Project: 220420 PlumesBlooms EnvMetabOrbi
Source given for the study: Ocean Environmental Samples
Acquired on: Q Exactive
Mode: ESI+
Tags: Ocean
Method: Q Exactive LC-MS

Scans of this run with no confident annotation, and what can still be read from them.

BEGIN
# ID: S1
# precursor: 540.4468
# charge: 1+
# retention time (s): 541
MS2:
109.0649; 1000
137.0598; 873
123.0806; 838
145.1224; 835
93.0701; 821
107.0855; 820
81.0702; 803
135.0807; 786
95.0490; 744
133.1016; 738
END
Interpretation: Best ion formula, uncertain: C28H62NO8+. This spectrum alone may not be enough to confirm it.
Annotated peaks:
  81.0702: C6H9+
  93.0701: C7H9+
  95.0490: C6H7O+
  107.0855: C8H11+
  109.0649: C7H9O+
  123.0806: C8H11O+
  133.1016: C10H13+
  135.0807: C9H11O+
  137.0598: C8H9O2+
  145.1224: C8H17O2+
Structure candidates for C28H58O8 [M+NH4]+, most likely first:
  CCCCCCCCCCCCCCOCCOCCOCCOCCOCCOCCOCCO 32%
  something else 68%

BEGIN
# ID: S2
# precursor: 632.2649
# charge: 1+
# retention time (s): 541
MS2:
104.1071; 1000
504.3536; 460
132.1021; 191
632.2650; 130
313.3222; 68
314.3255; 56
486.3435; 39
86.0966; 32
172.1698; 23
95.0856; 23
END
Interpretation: Low-mass fragments fit 132.1021 C6H14NO2+, 104.1071 C5H14NO+. Possible markers: 104.1071 (choline).

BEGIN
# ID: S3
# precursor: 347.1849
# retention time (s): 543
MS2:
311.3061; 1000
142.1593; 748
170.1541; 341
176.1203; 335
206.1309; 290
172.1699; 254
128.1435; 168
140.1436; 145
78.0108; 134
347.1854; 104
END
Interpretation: C20H27O5+; most likely C20H26O5 as [M+H]+. No structure assigned. Much of the strong signal is not assigned to this ion.

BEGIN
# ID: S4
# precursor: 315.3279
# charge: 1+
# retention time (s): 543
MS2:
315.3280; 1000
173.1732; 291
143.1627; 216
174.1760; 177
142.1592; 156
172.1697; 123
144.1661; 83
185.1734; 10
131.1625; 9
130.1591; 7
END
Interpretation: Unknown.

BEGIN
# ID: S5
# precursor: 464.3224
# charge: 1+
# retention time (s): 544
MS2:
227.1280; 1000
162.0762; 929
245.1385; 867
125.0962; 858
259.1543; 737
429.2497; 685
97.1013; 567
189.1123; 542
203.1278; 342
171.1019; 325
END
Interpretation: Best ion formula, uncertain: C23H46NO8+.
Annotated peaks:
  97.1013: C7H13+
  125.0962: C8H13O+
  162.0762: C6H12NO4+
  171.1019: C9H15O3+
  189.1123: C9H17O4+
  203.1278: C10H19O4+
  227.1280: C12H19O4+
  245.1385: C12H21O5+
  259.1543: C13H23O5+

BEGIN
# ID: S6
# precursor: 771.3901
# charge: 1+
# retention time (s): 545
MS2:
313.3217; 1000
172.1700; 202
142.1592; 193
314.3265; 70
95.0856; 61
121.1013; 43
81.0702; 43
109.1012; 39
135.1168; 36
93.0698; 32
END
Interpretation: Low-mass fragments fit 172.1700 C10H22NO+, 142.1592 C9H20N+, 95.0856 C7H11+.

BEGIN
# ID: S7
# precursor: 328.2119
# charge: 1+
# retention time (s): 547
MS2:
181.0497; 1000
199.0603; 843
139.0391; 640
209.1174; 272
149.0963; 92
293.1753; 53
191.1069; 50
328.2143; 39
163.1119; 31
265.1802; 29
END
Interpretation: C17H30NO5+; most likely C17H26O5 as [M+NH4]+. No structure assigned.
Annotated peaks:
  139.0391: C7H7O3+
  149.0963: C10H13O+
  199.0603: C9H11O5+
  209.1174: C12H17O3+
  293.1753: C17H25O4+ loss of H2O + NH3
  328.2143: precursor

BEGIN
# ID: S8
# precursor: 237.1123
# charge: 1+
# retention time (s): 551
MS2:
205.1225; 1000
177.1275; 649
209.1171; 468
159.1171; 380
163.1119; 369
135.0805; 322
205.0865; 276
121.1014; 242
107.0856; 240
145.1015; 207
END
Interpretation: Composition C13H17O4+; not identified further. Possibly formed in the source.
Annotated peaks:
  107.0856: C8H11+
  121.1014: C9H13+
  135.0805: C9H11O+
  145.1015: C11H13+ loss of C2H4O4
  159.1171: C12H15+ loss of CH2O4
  163.1119: C11H15O+ loss of C2H2O3
  205.0865: C12H13O3+ loss of CH4O
  209.1171: C12H17O3+ loss of CO

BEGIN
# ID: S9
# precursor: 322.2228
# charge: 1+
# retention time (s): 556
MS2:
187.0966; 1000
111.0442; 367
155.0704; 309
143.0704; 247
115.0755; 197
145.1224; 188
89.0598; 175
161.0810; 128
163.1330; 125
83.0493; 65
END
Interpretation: Composition C15H32NO6+; not identified further.
Annotated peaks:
  83.0493: C5H7O+
  89.0598: C4H9O2+
  111.0442: C6H7O2+
  115.0755: C6H11O2+
  143.0704: C7H11O3+
  145.1224: C8H17O2+
  155.0704: C8H11O3+
  161.0810: C7H13O4+
  163.1330: C8H19O3+

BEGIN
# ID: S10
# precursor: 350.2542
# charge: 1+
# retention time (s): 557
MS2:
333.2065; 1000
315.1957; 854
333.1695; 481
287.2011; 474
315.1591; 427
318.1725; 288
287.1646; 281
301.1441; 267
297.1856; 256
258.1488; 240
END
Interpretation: No confident match or formula.

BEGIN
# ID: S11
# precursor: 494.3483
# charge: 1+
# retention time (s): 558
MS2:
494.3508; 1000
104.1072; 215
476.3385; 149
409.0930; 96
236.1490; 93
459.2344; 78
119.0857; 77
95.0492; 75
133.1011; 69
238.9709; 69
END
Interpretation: Best ion formula, uncertain: C28H48NO6+.
Annotated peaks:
  95.0492: C6H7O+
  104.1072: C5H14NO+
  119.0857: C9H11+
  133.1011: C10H13+
  236.1490: C10H22NO5+
  476.3385: C28H46NO5+ loss of H2O
  494.3508: precursor
Structure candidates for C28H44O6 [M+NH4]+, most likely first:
  CCC(O)C(C)C1OC1CC(C)C=CC=C(C)C1OC(=O)C=CCCC(C)(O)C(O)C=CC1C 10%
  something else 90%

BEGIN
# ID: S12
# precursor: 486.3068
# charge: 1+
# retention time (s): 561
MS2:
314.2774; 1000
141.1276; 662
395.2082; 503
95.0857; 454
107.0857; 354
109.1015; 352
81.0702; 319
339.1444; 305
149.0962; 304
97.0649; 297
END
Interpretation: Best ion formula, uncertain: C25H44NO8+. This scan alone may not settle the call.
Annotated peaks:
  81.0702: C6H9+
  95.0857: C7H11+
  97.0649: C6H9O+
  107.0857: C8H11+
  109.1015: C8H13+
  141.1276: C9H17O+
  149.0962: C10H13O+

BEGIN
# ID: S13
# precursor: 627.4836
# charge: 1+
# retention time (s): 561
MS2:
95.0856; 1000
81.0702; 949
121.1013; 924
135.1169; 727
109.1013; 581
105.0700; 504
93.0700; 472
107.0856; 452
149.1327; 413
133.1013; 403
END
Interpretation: C36H67O8+; most likely C36H66O8 as [M+H]+. No structure assigned.
Annotated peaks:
  81.0702: C6H9+
  93.0700: C7H9+
  95.0856: C7H11+
  105.0700: C8H9+
  107.0856: C8H11+
  109.1013: C8H13+
  121.1013: C9H13+
  133.1013: C10H13+
  135.1169: C10H15+
  149.1327: C11H17+

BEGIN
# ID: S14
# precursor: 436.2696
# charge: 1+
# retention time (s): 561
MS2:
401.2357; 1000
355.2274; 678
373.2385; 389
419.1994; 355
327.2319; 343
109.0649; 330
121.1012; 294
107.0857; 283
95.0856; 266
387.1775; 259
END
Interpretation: C24H38NO6+; most likely C24H34O6 as [M+NH4]+. No structure assigned.
Annotated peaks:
  95.0856: C7H11+
  107.0857: C8H11+
  109.0649: C7H9O+
  121.1012: C9H13+
  327.2319: C22H31O2+
  355.2274: C23H31O3+ loss of CH7NO3
  373.2385: C23H33O4+ loss of CH5NO2
Structure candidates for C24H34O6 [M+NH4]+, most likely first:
  CC(C)C1=CC23CCC4C(C)(C(=O)O)CCCC4(C)C2CC1C(C(=O)O)C3C(=O)O 15%
  CC(C)C1=CC23CCC4C(C)(C(=O)O)CCCC4(C)C2CC1C(OC=O)C3C(=O)O 4%
  something else 81%

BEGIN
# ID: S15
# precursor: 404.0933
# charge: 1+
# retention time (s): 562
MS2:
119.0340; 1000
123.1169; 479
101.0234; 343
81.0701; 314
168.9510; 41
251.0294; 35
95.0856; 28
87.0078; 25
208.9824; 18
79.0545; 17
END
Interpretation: Formula candidates: C10H24NNaO12P+ 0.19. Low-mass fragments fit 123.1169 C9H15+, 119.0340 C4H7O4+, 101.0234 C4H5O3+, 81.0701 C6H9+.
